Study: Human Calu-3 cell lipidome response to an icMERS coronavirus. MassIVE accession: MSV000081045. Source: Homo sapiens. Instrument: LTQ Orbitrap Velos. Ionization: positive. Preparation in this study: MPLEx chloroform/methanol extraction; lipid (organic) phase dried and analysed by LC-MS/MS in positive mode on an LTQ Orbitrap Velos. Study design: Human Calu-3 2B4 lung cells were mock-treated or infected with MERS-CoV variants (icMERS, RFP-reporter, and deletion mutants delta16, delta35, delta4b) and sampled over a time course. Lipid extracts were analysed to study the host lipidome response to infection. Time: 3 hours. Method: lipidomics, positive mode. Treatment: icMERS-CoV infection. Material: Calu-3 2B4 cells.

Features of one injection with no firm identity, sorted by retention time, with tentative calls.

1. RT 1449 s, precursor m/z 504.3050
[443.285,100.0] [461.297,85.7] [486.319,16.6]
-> Composition C23H48NNaO7P+; not identified further. A better scan would help confirm this.

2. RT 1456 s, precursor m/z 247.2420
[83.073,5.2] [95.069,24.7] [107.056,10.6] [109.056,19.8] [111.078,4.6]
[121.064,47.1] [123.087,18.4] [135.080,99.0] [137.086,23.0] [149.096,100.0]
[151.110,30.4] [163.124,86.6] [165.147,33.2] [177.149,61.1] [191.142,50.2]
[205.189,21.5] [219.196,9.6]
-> Composition C18H31+; not identified further. A better scan would help confirm this. Some main peaks are unassigned, so the spectrum may be mixed.

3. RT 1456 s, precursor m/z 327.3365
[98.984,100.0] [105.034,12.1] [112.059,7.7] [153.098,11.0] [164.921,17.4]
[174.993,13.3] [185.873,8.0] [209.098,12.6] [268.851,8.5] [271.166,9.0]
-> Tentative composition C20H43N2O+. Another ion of the same compound would help confirm this.

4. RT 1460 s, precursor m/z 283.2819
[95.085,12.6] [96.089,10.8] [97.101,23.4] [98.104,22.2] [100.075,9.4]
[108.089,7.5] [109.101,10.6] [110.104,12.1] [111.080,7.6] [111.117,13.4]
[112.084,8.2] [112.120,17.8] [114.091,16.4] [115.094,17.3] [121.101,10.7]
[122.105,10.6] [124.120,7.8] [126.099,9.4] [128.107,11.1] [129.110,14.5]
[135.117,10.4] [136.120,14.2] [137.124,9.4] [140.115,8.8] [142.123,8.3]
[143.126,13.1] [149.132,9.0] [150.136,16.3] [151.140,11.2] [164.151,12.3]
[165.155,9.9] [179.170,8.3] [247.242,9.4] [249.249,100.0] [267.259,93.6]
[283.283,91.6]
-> Composition C18H36NO+; not identified further. The selected precursor is its M+1 isotope peak.

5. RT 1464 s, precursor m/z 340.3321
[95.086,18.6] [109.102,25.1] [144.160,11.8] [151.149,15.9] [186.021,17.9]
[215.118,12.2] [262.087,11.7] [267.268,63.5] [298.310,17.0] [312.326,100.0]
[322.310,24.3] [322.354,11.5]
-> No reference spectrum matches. Tentative formulas, best first: C20H42N3O+ 0.54. If right, neutral C20H41N3O, [M+H]+. Assuming C20H42N3O+: peaks explained: 298.310 C19H40NO+, 267.268 C18H35O+, 109.102 C8H13+, 95.086 C7H11+.

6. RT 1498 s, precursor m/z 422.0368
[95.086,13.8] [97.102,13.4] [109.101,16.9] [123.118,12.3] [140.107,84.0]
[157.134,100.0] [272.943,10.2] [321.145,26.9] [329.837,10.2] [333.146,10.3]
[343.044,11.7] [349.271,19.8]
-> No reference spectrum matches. No formula scored well. Fragments with one fitting formula: 157.134 C8H17N2O+, 140.107 C8H14NO+, 109.101 C8H13+, 97.102 C7H13+, 95.086 C7H11+.

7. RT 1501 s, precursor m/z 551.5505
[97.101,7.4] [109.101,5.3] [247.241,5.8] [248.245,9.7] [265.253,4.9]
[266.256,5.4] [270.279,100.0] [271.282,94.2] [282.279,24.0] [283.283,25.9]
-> Tentative composition C35H71N2O2+.
Assigned peaks: 282.279 C18H36NO+ | 270.279 C17H36NO+ | 265.253 C18H33O+ | 247.241 C18H31+ | 109.101 C8H13+ | 97.101 C7H13+
Possible structures for C35H70N2O2 [M+H]+ (probability): N-[(heptadecanoylamino)methyl]heptadecanamide, CCCCCCCCCCCCCCCCC(=O)NCNC(=O)CCCCCCCCCCCCCCCC, p=0.50 | other, p=0.50

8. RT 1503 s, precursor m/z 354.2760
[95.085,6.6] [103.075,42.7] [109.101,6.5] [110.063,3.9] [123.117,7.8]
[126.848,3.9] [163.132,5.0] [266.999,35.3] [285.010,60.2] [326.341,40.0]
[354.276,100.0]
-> Composition C22H37NNaO+; not identified further. Another ion of the same compound would help confirm this. Some main peaks are unassigned, so the spectrum may be mixed.

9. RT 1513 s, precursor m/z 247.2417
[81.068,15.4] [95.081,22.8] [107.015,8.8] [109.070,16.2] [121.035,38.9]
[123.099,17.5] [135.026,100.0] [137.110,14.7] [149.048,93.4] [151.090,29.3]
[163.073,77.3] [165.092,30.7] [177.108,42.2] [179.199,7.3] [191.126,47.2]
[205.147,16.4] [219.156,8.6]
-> Composition C18H31+; not identified further. A better scan would help confirm this. Some main peaks are unassigned, so the spectrum may be mixed.

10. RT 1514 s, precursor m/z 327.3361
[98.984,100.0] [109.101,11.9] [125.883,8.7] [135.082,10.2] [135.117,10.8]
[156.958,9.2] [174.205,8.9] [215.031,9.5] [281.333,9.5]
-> Composition C20H43N2O+; not identified further. A better scan would help confirm this.

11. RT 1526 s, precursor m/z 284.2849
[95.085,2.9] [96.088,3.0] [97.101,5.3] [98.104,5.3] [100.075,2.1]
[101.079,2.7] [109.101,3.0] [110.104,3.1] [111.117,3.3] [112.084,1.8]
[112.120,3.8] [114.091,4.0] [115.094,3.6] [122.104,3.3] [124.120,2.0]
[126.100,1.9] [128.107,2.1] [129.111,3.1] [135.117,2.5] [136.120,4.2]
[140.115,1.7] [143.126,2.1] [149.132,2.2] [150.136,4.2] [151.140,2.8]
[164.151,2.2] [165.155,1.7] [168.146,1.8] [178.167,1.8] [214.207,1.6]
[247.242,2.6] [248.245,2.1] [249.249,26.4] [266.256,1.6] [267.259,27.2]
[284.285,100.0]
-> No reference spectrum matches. No formula scored well. Precursor loses NH3 to 267.259, H2O + NH3 to 249.249.

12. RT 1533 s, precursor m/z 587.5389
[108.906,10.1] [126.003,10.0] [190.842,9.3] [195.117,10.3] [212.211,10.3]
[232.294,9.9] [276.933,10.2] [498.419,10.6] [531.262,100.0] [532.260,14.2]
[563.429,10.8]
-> Tentative composition C39H71O3+. Another ion of the same compound would help confirm this.

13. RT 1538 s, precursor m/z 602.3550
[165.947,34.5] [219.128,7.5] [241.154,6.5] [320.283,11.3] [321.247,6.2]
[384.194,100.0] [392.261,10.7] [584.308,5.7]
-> [M+Na]+ of C34H49N3O5, probably Cn1c(=O)n(Cc2cc(C(C)(C)C)c(O)c(C(C)(C)C)c2)c(=O)n(Cc2cc(C(C)(C)C)c(O)c(C(C)(C)C)c2)c1=O. Likely class: Benzene and substituted derivatives. A better scan would help confirm this.
Assigned peaks: 384.194 C24H27NNaO2+ | 320.283 C20H36N2O+• | 241.154 C12H21N2O3+
Possible structures for C34H49N3O5 [M+Na]+ (probability): Cn1c(=O)n(Cc2cc(C(C)(C)C)c(O)c(C(C)(C)C)c2)c(=O)n(Cc2cc(C(C)(C)C)c(O)c(C(C)(C)C)c2)c1=O, p=0.73 | other, p=0.27

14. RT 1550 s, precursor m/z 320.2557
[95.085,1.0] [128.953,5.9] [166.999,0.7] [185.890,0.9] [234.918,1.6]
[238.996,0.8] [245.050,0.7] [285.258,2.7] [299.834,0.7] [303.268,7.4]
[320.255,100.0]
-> Composition C18H35NNaO2+; not identified further. Another ion of the same compound would help confirm this.

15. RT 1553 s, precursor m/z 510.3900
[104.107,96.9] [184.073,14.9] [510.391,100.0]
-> Likely the lipid LPC O-18:0 (C26H56NO6P, [M+H]+).
Assigned peaks: 510.391 C26H57NO6P+ (precursor) | 184.073 C5H15NO4P+ | 104.107 C5H14NO+

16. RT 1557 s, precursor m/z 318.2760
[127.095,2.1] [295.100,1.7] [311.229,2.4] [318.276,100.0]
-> Tentative composition C19H37NNaO+. Another ion of the same compound would help confirm this.
